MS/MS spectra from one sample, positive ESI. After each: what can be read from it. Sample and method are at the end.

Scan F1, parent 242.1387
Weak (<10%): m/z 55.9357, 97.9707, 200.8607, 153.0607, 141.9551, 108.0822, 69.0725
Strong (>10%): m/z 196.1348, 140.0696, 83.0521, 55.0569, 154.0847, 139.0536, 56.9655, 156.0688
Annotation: The ion is C12H20NO4+. A better scan would help confirm this. tR 1008 s.

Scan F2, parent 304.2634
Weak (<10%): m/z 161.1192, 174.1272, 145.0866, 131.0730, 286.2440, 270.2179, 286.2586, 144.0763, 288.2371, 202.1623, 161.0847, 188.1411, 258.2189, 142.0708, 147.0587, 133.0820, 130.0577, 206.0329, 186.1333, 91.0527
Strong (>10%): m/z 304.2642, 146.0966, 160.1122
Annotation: Ranked ion formulas (unconfirmed): C20H34NO+ 0.68. The first would be C20H33NO as [M+H]+. Assuming C20H34NO+: fragment formulas: 174.1272 C12H16N+, 160.1122 C11H14N+, 146.0966 C10H12N+. tR 1008 s.

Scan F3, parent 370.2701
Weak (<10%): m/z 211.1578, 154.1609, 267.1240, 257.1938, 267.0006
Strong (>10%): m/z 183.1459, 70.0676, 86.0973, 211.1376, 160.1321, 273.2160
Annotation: The ion is C19H36N3O4+. A better scan would help confirm this. Some main peaks are unassigned, so the spectrum may be mixed. tR 1008 s.

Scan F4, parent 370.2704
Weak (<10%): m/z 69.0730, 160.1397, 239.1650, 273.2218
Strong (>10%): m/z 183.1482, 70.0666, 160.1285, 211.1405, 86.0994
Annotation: The ion is C19H36N3O4+. A better scan would help confirm this. tR 1009 s.

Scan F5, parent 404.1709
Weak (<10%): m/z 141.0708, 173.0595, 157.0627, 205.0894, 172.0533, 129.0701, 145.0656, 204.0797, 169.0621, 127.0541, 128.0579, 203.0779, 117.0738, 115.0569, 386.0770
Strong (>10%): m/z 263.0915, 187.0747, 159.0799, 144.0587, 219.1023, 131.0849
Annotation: Low-mass fragments fit 141.0708 C11H9+, 129.0701 C10H9+. tR 1009 s.

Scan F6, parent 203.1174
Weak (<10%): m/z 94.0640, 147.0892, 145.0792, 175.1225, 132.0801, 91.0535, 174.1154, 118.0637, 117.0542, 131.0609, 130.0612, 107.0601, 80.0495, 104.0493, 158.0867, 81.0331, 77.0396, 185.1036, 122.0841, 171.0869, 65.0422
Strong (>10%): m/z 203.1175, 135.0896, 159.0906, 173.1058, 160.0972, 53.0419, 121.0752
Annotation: Best ion formula, uncertain: C12H15N2O+. This spectrum alone may not be enough to confirm it. tR 1010 s.

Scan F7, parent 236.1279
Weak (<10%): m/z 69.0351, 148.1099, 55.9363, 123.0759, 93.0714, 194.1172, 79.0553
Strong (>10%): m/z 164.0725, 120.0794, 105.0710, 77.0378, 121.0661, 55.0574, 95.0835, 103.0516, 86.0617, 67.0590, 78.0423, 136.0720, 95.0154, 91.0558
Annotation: Best ion formula, uncertain: C13H18NO3+. A better scan would help confirm this. Some main peaks are unassigned, so the spectrum may be mixed. tR 1010 s.

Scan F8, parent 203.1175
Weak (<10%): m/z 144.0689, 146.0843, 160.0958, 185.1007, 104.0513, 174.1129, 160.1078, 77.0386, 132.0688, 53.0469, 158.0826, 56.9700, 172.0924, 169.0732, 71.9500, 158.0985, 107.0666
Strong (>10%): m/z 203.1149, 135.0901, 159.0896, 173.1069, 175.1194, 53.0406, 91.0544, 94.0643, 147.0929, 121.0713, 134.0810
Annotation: Losses from the precursor: CH2O to 173.1069. Low-mass fragments fit 91.0544 C7H7+, 77.0386 C6H5+. tR 1013 s.

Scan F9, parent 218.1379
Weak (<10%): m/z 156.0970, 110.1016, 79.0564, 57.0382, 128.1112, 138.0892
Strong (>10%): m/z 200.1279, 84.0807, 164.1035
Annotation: Best ion formula, uncertain: C10H20NO4+. This spectrum alone may not be enough to confirm it. Estimated probability 0.83. tR 1015 s.
Peaks: 200.1279 = C10H18NO3+ loss of H2O | 84.0807 = C5H10N+ loss of C5H10O4

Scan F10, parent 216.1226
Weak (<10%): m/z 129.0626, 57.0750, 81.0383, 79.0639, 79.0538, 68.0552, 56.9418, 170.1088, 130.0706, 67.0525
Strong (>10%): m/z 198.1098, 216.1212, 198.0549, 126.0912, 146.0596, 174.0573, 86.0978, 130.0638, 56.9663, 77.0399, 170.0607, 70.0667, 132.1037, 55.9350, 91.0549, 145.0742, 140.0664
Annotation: Low-mass fragments fit 86.0978 C5H12N+, 79.0538 C6H7+. tR 1016 s.

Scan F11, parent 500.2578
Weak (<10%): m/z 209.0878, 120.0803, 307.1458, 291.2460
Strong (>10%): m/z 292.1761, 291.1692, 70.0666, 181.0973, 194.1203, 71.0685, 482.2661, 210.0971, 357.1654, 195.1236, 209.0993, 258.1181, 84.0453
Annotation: Ion C26H35N4O6+, likely [M+H]+ of C26H34N4O6; structure open. The selected precursor is its M+1 isotope peak. Estimated probability 0.83. tR 1016 s.

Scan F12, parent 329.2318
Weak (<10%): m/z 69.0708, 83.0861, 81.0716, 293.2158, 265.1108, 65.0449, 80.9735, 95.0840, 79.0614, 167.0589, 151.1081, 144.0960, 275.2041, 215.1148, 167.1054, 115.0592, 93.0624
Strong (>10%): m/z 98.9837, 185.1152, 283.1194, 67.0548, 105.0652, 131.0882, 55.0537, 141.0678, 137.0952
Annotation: Low-mass fragments fit 105.0652 C3H9N2O2+, 83.0861 C6H11+, 69.0708 C5H9+, 67.0548 C5H7+, 55.0537 C4H7+. tR 1018 s.

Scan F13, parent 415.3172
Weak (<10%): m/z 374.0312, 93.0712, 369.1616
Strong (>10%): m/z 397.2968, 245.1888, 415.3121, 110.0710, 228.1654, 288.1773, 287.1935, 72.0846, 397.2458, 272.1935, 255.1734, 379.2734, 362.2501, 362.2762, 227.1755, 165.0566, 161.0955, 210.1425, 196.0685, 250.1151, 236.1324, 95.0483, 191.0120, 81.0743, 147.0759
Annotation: Low-mass fragments fit 147.0759 C5H11N2O3+, 110.0710 C5H8N3+, 93.0712 C7H9+. tR 1019 s.

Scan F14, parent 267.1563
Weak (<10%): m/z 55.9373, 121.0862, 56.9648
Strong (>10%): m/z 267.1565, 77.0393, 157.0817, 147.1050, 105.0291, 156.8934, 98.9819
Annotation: Low-mass fragments fit 121.0862 C5H13O3+. tR 1020 s.

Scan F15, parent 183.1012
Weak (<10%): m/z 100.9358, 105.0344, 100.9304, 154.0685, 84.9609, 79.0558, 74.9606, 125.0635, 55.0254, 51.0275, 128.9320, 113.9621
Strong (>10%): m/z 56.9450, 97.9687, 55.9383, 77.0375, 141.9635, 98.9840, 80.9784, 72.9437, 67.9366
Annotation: Best ion formula, uncertain: C10H15O3+. This spectrum alone may not be enough to confirm it. Some main peaks are unassigned, so the spectrum may be mixed. tR 1023 s.

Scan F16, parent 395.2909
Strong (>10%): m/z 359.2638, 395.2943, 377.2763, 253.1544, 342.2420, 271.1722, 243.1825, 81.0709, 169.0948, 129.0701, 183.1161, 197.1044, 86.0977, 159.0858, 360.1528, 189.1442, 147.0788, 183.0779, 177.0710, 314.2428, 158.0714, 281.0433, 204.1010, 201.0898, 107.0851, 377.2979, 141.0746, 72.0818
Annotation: Best ion formula, uncertain: C22H39N2O4+. tR 1023 s.

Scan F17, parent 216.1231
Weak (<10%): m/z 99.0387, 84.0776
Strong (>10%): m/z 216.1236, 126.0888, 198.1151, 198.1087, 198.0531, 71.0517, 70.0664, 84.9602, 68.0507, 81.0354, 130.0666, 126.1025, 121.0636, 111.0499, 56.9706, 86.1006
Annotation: Best ion formula, uncertain: C10H18NO4+. tR 1024 s.

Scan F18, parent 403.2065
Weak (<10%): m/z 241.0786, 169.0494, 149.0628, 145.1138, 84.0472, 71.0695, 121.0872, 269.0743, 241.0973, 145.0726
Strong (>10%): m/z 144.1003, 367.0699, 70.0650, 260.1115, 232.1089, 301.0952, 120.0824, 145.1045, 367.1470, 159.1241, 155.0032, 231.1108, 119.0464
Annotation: Low-mass fragments fit 159.1241 C6H15N4O+, 70.0650 C4H8N+. tR 1024 s.

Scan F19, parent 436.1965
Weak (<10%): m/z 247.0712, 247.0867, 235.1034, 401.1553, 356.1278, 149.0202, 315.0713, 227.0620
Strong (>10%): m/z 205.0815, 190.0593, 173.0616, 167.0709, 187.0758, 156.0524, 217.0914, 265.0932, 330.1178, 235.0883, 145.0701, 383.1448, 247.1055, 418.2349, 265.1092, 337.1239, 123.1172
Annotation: Best ion formula, uncertain: C22H30NO8+. tR 1024 s.

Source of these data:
Source given for the study: vinegar
Mass spectrometer: Agilent 5977B,  TripleTOF5600
Material: commercial vinegar
Data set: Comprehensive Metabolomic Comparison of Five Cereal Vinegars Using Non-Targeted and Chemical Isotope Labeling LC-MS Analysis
